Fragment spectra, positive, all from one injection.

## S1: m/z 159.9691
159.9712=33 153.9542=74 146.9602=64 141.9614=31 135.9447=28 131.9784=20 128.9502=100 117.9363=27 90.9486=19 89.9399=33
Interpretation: Reads as inorganic or metal-containing ion. Confidence 0.80. Elutes at 10.8 min.

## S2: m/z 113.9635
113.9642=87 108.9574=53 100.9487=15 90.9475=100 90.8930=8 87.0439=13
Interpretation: Likely iron adduct ion: FeC2H4NO+. A better scan would help confirm this. Confidence 0.95. Elutes at 11.2 min.

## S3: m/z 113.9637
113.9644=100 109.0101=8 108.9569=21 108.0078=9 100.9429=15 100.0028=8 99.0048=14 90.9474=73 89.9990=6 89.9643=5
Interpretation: Reads as inorganic or metal-containing ion. Confidence 0.80. Elutes at 11.6 min.

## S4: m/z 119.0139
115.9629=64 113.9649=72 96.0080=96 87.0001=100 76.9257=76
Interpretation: Reads as inorganic or metal-containing ion. A better scan would help confirm this. Confidence 0.77. Elutes at 11.6 min.

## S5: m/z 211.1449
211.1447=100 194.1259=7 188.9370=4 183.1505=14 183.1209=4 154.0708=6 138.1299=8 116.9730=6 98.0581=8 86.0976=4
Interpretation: [M+H]+ of C11H18N2O2; a weak lead is Cyclo(proline-leucine), CC(C)CC1NC(=O)C2CCCN2C1=O or something close to it. Elutes at 11.9 min.

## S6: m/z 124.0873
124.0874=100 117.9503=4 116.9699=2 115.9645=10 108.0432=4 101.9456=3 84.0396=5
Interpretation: Ion formula probably C6H10N3+. A better scan would help confirm this. Elutes at 12.0 min.

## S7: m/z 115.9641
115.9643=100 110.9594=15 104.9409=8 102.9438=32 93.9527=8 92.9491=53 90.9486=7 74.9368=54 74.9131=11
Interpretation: Reads as inorganic or metal-containing ion. Confidence 0.80. Elutes at 12.1 min.

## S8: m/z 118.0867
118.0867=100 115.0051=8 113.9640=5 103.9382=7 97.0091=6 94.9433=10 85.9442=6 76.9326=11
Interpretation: Ion formula probably C5H12NO2+. Elutes at 12.2 min.

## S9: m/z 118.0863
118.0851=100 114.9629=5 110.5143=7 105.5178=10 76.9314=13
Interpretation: Ion formula probably C5H12NO2+. A better scan would help confirm this. Elutes at 12.3 min.

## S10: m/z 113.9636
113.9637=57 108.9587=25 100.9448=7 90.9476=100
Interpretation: Reads as inorganic or metal-containing ion. Confidence 0.80. Elutes at 12.6 min.

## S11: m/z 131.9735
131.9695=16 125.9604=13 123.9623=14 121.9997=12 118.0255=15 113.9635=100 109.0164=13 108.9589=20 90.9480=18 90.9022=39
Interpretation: Likely iron adduct ion: FeC2H6NO2+. A better scan would help confirm this. Confidence 0.94. Elutes at 12.6 min.

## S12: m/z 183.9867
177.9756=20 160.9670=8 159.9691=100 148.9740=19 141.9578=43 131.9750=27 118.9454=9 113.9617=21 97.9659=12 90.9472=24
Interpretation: Reads as inorganic or metal-containing ion. Confidence 0.80. Elutes at 12.6 min.

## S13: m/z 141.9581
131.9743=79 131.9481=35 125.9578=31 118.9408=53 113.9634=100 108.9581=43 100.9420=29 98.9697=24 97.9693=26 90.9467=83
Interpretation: Reads as inorganic or metal-containing ion. Confidence 0.80. Elutes at 12.7 min.

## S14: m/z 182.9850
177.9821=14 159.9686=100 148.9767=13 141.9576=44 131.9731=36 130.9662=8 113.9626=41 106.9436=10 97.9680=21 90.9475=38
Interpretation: Reads as inorganic or metal-containing ion. Confidence 0.80. Elutes at 12.7 min.

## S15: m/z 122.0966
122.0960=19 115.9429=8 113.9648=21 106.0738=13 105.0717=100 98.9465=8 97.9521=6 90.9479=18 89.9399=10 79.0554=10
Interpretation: Composition C8H12N+; not identified further. A better scan would help confirm this. Elutes at 12.8 min.

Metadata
Source given for the study: Escherichia coli
Acquired on: maXis 4G
Extract: solid-phase extraction, methanol eluate
Medium: tryptic soy broth
Material: culture supernatant
Title: AMG Bloom Attack
Tags: bacteria, cultures, bloom
Repository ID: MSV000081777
